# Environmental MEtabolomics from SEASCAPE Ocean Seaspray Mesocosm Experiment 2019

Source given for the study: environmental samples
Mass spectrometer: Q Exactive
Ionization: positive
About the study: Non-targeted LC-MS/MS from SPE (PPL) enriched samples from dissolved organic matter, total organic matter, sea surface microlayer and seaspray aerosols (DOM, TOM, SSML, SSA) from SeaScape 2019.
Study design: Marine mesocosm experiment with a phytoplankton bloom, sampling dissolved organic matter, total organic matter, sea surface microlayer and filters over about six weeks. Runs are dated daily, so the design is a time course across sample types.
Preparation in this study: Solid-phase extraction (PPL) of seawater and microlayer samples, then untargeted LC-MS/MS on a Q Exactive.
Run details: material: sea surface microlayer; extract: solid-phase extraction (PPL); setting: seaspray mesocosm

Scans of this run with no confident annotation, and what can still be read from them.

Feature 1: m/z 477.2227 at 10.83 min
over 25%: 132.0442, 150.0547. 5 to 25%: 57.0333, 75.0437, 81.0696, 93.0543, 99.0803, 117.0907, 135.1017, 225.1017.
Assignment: Ion C24H33N2O8+, likely [M+H]+ of C24H32N2O8; structure open. Confidence 0.73.
Peak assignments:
  57.0333: C3H5O+
  75.0437: C3H7O2+
  81.0696: C6H9+
  93.0543: C3H9O3+
  99.0803: C6H11O+
  117.0907: C6H13O2+
  132.0442: C8H6NO+
  135.1017: C6H15O3+
  150.0547: C8H8NO2+
  225.1017: C14H13N2O+

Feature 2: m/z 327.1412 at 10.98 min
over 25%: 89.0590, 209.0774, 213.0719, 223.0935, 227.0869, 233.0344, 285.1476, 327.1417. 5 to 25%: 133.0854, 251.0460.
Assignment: The ion is C14H24NaO7+. A better scan would help confirm this.

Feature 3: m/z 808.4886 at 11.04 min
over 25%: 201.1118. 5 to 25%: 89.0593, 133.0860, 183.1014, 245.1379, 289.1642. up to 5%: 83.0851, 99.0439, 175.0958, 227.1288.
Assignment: Ion C36H74NO18+, likely [M+NH4]+ of C36H70O18; structure open. Confidence 0.88.
Peak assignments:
  89.0593: C4H9O2+
  133.0860: C6H13O3+
  183.1014: C10H15O3+
  201.1118: C10H17O4+
  245.1379: C12H21O5+
  289.1642: C14H25O6+
Chance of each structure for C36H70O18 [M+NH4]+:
  O=C(O)CCCCCCC(=O)OCCOCCOCCOCCOCCOCCOCCOCCOCCOCCOCCOCCOCCOCCO (in silico): 0.15
  O=C(CCCCCCC(=O)OCCOCCOCCOCCOCCOCCOCCO)OCCOCCOCCOCCOCCOCCOCCO (in silico): 0.05
  other: 0.80

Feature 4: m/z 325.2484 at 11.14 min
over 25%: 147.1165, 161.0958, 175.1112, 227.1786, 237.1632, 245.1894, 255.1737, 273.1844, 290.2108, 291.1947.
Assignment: Ion formula probably C18H33N2O3+. This spectrum alone may not be enough to confirm it. Confidence 0.57.
Peak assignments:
  147.1165: C11H15+ (loss of C7H18N2O3)
  161.0958: C11H13O+ (loss of C7H20N2O2)
  175.1112: C12H15O+ (loss of C6H18N2O2)
  227.1786: C17H23+ (loss of CH10N2O3)
  245.1894: C17H25O+ (loss of CH8N2O2)
  290.2108: C18H28NO2+ (loss of H2O + NH3)

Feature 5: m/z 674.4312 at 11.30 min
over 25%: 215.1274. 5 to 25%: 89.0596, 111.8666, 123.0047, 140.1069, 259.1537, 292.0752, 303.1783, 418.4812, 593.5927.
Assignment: Ion C31H64NO14+, likely [M+NH4]+ of C31H60O14; structure open. A better scan would help confirm this. Confidence 0.89.
Peak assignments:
  89.0596: C4H9O2+
  215.1274: C11H19O4+
  259.1537: C13H23O5+

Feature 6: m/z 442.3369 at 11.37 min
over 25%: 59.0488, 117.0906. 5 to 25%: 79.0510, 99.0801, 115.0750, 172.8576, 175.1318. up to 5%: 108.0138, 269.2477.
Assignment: Likely PPG (7), CC(O)COC(C)COC(C)COC(C)COC(C)COC(C)COC(C)CO (C21H44O8, [M+NH4]+). Likely class: Organooxygen compounds. Confidence 0.84.
Peak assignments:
  59.0488: C3H7O+
  99.0801: C6H11O+
  115.0750: C6H11O2+
  117.0906: C6H13O2+
  175.1318: C9H19O3+
Chance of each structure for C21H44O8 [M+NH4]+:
  PPG (7), CC(O)COC(C)COC(C)COC(C)COC(C)COC(C)COC(C)CO: 0.84
  CC(O)COCC(C)OCC(C)OCC(C)OCC(C)OCC(C)OCC(C)O: 0.03
  other: 0.13

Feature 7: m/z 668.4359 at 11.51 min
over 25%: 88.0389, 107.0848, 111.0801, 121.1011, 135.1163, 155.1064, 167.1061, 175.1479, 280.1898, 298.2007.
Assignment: Ion formula probably C36H62NO10+. Confidence 0.85.
Peak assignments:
  88.0389: C3H6NO2+
  107.0848: C8H11+
  111.0801: C7H11O+
  121.1011: C9H13+
  135.1163: C10H15+
  155.1064: C9H15O2+
  167.1061: C10H15O2+
  175.1479: C13H19+
  280.1898: C16H26NO3+
  298.2007: C16H28NO4+

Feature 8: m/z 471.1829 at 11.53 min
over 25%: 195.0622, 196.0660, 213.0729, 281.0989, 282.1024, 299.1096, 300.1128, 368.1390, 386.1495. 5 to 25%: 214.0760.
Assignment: The ion is C20H32NaO11+. A better scan would help confirm this. Much of the strong signal is not assigned to this ion.

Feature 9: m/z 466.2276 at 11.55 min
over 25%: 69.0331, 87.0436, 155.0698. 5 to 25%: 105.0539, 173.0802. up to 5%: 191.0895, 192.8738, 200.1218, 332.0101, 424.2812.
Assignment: Tentatively CC(O)CC(=O)OC(C)CC(=O)OC(C)CC(=O)OC(C)CC(=O)OC(C)CC(=O)O (C20H32O11, [M+NH4]+). Likely class: Carboxylic acids and derivatives. Confidence 0.66.
Peak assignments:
  69.0331: C4H5O+
  87.0436: C4H7O2+
  105.0539: C4H9O3+
  155.0698: C8H11O3+
  173.0802: C8H13O4+
Chance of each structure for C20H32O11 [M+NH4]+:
  CC(O)CC(=O)OC(C)CC(=O)OC(C)CC(=O)OC(C)CC(=O)OC(C)CC(=O)O: 0.66
  other: 0.34

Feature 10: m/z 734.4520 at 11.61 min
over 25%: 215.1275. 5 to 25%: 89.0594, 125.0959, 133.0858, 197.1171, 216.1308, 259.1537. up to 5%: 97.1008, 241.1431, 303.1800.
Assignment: Ion C33H68NO16+, likely [M+NH4]+ of C33H64O16; structure open. Confidence 0.86.
Peak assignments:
  89.0594: C4H9O2+
  125.0959: C8H13O+
  133.0858: C6H13O3+
  197.1171: C11H17O3+
  215.1275: C11H19O4+
  259.1537: C13H23O5+
  303.1800: C15H27O6+

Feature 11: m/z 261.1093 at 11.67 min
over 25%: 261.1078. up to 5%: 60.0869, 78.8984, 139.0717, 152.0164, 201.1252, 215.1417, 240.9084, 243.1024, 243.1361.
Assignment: Ion formula probably C13H18NaO4+. A better scan would help confirm this.

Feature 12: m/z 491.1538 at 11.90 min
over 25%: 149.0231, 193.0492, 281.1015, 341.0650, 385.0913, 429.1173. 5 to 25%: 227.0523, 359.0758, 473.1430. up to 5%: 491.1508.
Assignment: [M+H]+ of C24H26O11; a weak lead is O=C(OCCO)c1ccc(C(=O)OCCOC(=O)c2ccc(C(=O)OCCOCCO)cc2)cc1 or something close to it. Confidence 0.52.
Peak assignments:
  149.0231: C8H5O3+
  193.0492: C10H9O4+
  281.1015: C14H17O6+
  341.0650: C18H13O7+ (loss of C6H14O4)
  359.0758: C18H15O8+ (loss of C6H12O3)
  385.0913: C20H17O8+ (loss of C4H10O3)
  429.1173: C22H21O9+ (loss of C2H6O2)
  473.1430: C24H25O10+ (loss of H2O)
  491.1508: C24H27O11+ precursor
Chance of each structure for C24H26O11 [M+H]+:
  O=C(OCCO)c1ccc(C(=O)OCCOC(=O)c2ccc(C(=O)OCCOCCO)cc2)cc1: 0.24
  other: 0.76

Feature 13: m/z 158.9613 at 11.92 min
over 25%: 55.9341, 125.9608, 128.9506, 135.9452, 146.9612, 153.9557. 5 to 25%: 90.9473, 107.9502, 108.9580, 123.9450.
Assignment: Likely inorganic or metal-containing ion. Confidence 0.80.

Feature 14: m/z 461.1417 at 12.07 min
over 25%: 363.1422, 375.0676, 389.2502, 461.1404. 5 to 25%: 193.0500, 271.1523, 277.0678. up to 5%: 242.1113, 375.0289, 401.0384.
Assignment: Ion formula probably C21H26NaO10+. A better scan would help confirm this.

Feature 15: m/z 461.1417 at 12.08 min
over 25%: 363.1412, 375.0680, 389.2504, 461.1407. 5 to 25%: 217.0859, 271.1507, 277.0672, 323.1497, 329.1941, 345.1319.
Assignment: Ion C21H26NaO10+, likely [M+Na]+ of C21H26O10; structure open. Confidence 0.83.
Peak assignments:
  217.0859: C13H13O3+
  277.0672: C12H14NaO6+ (loss of C9H12O4)
  345.1319: C19H21O6+ (loss of C2H5NaO4)
  363.1412: C17H24NaO7+ (loss of C4H2O3)
  375.0680: C16H16NaO9+ (loss of C5H10O)
  461.1407: C21H26NaO10+ precursor
